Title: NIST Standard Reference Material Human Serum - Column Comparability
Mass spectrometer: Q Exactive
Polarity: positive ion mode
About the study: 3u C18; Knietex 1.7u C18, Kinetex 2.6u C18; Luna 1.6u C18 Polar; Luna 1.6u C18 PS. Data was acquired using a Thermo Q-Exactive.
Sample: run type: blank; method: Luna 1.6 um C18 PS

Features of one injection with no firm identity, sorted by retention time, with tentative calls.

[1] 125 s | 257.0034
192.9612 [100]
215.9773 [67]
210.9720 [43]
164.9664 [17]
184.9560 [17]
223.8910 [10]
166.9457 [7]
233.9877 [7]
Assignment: Likely inorganic or metal-containing ion.

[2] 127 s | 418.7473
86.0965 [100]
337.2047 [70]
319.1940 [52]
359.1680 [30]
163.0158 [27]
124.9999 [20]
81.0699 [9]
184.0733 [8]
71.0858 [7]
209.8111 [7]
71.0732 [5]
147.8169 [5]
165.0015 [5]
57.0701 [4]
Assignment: No confident formula. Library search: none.

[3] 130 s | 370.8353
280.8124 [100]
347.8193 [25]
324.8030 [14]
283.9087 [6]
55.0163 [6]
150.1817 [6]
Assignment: Likely inorganic or metal-containing ion.

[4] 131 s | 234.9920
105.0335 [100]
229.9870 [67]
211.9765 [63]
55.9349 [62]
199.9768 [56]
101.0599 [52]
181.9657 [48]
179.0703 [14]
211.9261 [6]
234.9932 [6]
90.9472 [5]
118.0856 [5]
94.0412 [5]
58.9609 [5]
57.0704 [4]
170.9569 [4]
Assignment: Likely inorganic or metal-containing ion.

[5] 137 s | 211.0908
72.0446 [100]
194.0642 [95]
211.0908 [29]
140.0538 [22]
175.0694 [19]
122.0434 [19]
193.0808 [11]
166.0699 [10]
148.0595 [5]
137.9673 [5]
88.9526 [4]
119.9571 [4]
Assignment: Mass differences fit NH3 to 194.0642, H2O to 193.0808, 2 H2O to 175.0694, CH3NO to 166.0699. No confident formula. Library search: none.

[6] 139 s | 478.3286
478.3294 [100] = precursor
86.0965 [55] = C5H12N+
163.0155 [24] = C5H8O4P+
124.9998 [10] = C2H6O4P+
337.2730 [10] = C21H37O3+
419.2567 [9] = C21H40O6P+ (loss of C3H9N)
184.0738 [7] = C5H15NO4P+
71.0733 [6]
329.7931 [5]
177.1343 [5]
152.0604 [5]
149.8894 [5]
98.0779 [4]
67.0545 [4] = C5H7+
Assignment: The ion is C24H49NO6P+.

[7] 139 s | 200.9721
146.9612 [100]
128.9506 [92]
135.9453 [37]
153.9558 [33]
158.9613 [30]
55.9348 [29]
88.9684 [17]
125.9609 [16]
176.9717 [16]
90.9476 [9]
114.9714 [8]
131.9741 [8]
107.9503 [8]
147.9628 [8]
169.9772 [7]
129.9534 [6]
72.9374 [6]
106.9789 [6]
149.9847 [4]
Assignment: Likely inorganic or metal-containing ion.

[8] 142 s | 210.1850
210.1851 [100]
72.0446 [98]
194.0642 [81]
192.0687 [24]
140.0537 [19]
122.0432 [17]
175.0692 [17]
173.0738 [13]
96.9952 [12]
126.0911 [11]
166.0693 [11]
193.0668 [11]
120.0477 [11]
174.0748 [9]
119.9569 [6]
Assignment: Best ion formula, uncertain: C13H24NO+.

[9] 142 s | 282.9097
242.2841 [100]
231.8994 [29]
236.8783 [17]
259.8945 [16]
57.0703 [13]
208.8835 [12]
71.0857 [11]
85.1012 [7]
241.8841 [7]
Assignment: No confident formula. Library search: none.

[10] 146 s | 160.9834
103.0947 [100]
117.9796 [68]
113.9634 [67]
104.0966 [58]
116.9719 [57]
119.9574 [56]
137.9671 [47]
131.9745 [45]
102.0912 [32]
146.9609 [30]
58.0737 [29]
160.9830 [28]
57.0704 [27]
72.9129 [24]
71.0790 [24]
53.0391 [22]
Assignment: No confident formula. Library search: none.

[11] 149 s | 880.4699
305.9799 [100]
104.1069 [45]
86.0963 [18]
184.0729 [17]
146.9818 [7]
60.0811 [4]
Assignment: No confident formula. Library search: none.

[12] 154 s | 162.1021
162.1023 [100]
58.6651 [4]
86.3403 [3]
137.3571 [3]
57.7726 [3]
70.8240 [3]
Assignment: Best ion formula, uncertain: C9H12N3+. A better scan would help confirm this.

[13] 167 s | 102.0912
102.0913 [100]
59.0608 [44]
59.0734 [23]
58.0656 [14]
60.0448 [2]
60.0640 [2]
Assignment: The ion is C5H12NO+.

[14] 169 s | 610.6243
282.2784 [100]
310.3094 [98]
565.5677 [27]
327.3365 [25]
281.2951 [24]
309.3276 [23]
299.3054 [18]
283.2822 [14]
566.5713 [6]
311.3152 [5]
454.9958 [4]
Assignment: Mass differences fit C2H7N to 565.5677. Formula candidates: C38H80N3O2+ (score 0.81, explains 76%). The first would be C38H79N3O2 as [M+H]+. If C38H80N3O2+: peaks explained: 565.5677 C36H73N2O2+, 327.3365 C20H43N2O+, 310.3094 C20H40NO+, 309.3276 C20H41N2+, 299.3054 C18H39N2O+, 282.2784 C18H36NO+, 281.2951 C18H37N2+. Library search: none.

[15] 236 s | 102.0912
102.0912 [100] = precursor
59.0608 [40]
59.0733 [24]
58.0655 [18] = C3H8N+ (loss of C2H4O)
60.0448 [2] = C2H6NO+ (loss of C3H6)
60.0641 [2]
Assignment: The ion is C5H12NO+.

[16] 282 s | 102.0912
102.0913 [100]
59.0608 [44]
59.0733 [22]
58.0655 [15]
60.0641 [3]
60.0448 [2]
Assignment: The ion is C5H12NO+.

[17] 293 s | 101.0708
59.0608 [100] = C2H7N2+ (loss of C2H2O)
58.0655 [7] = C3H8N+ (loss of HNCO)
60.0447 [6] = C2H6NO+ (loss of C2H3N)
101.0709 [5] = precursor
Assignment: Ion C4H9N2O+, likely [M+H]+ of C4H8N2O; structure open.
Structure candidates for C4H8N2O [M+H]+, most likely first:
  10% N-(1-aminoethylidene)acetamide, CC(=O)N=C(C)N
  5% N-(methyliminomethyl)acetamide, CN=CNC(C)=O
  85% none of these

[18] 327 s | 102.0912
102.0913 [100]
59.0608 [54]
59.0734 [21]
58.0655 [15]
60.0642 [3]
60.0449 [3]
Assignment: The ion is C5H12NO+.

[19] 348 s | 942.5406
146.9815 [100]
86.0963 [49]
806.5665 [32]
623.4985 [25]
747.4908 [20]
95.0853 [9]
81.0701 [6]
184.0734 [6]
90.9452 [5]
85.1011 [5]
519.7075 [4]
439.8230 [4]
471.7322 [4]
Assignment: No confident formula. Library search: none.

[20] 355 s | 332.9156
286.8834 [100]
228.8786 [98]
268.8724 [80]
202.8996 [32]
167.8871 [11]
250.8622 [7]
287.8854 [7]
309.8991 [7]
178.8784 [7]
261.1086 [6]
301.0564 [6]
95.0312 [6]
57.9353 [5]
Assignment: Likely inorganic or metal-containing ion.

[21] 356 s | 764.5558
146.9817 [100] = C2H5NaO4P+
86.0964 [56] = C5H12N+
184.0732 [48]
705.4839 [27] = C39H71NaO7P+ (loss of C3H9N)
81.0699 [16] = C6H9+
764.5573 [13] = precursor
279.2679 [12] = C19H35O+
67.0545 [11] = C5H7+
95.0855 [10] = C7H11+
581.4949 [9] = C39H65O3+
83.0857 [9] = C6H11+
69.0703 [8] = C5H9+
185.0773 [8]
69.0338 [8] = C4H5O+
93.0699 [8] = C7H9+
109.1011 [8] = C8H13+
97.1013 [7] = C7H13+
107.0855 [7] = C8H11+
79.0544 [5] = C6H7+
121.1011 [4] = C9H13+
57.0703 [4] = C4H9+
706.4860 [4]
Assignment: Best ion formula, uncertain: C42H80NNaO7P+.

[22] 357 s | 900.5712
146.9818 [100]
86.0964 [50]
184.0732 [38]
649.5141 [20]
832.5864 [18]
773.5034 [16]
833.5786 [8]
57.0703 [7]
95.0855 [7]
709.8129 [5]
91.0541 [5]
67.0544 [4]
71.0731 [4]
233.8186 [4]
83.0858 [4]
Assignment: No confident formula. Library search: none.
